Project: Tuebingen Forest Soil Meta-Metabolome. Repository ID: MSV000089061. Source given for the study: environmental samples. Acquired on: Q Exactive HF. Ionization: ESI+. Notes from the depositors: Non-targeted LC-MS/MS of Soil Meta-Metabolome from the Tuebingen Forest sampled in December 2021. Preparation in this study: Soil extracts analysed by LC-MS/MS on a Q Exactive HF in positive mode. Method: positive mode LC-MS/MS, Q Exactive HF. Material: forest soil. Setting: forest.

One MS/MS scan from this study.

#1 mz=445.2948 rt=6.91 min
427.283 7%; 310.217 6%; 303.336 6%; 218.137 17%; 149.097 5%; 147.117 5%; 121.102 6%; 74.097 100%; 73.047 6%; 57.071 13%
Ion formula probably C27H41O5+. Another ion of the same compound would help confirm this. Some main peaks are unassigned, so the spectrum may be mixed.
